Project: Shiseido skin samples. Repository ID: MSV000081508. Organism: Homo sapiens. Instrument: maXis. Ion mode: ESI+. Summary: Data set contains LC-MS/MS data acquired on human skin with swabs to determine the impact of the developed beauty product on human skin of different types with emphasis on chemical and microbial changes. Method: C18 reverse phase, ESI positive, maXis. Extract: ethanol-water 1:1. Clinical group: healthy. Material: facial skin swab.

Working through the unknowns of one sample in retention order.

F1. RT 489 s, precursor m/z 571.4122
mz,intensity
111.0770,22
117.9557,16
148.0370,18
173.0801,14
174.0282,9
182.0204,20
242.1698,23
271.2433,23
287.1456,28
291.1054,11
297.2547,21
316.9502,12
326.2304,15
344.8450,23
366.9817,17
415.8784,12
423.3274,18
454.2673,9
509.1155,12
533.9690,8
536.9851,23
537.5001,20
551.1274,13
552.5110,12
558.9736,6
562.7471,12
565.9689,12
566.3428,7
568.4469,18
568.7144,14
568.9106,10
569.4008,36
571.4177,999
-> Best ion formula, uncertain: C30H60NaO8+. Another ion of the same compound would help confirm this.

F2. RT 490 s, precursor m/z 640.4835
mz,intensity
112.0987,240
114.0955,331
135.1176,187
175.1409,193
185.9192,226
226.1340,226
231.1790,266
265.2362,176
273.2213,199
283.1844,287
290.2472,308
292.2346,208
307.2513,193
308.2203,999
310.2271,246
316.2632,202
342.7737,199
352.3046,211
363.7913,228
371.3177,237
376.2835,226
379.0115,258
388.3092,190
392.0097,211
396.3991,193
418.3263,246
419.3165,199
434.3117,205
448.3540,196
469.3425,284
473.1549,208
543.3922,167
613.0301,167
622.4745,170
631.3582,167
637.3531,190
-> Losses from the precursor: H2O to 622.4745. Fragments with one fitting formula: 135.1176 C10H15+.

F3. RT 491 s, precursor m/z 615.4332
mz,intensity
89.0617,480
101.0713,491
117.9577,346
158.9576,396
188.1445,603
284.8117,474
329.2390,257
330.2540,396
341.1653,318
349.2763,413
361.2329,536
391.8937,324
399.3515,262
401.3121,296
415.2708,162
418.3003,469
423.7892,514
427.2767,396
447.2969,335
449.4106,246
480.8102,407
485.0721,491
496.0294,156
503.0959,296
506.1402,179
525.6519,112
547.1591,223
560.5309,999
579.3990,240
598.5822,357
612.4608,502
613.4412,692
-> Fragments with one fitting formula: 101.0713 C4H9N2O+, 89.0617 C4H9O2+.

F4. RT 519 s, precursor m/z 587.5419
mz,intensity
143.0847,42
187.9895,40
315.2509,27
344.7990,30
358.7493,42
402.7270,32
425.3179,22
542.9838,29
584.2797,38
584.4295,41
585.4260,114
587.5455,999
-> Composition C36H72N2NaO2+; not identified further. Another ion of the same compound would help confirm this.

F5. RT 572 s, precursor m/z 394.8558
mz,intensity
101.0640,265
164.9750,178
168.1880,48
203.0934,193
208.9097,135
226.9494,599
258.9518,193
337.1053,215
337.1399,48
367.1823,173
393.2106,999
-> Reads as inorganic or metal-containing ion. This scan alone may not settle the call.
